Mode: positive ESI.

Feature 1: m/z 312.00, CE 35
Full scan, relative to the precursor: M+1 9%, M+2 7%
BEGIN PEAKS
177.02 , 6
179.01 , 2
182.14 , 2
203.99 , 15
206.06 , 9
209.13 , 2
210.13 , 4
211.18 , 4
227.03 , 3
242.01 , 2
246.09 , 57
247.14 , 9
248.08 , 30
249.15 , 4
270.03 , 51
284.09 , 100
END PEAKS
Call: Reads as inorganic or metal-containing ion. This scan alone may not settle the call. Elutes at 22 s.

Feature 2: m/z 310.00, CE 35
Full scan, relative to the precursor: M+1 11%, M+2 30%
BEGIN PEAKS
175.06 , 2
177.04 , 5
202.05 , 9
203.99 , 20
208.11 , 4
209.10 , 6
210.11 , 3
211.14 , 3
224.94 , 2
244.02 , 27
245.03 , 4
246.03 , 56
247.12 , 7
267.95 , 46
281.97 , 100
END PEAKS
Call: Reads as inorganic or metal-containing ion. This scan alone may not settle the call. Elutes at 65 s.

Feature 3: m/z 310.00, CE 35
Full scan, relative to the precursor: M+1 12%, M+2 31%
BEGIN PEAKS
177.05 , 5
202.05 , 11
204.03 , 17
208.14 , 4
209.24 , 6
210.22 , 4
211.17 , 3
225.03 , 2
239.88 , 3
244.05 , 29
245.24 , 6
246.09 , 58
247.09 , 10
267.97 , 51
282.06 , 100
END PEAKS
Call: Reads as inorganic or metal-containing ion. This scan alone may not settle the call. Elutes at 36 s.

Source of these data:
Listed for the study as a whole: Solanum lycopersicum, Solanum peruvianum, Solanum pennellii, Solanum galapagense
Instrument: LTQ-FT (Thermo Fisher Scientific)
Sample: cultivar: Micro-Tom; tissue: fruit; organism: Solanum lycopersicum
Data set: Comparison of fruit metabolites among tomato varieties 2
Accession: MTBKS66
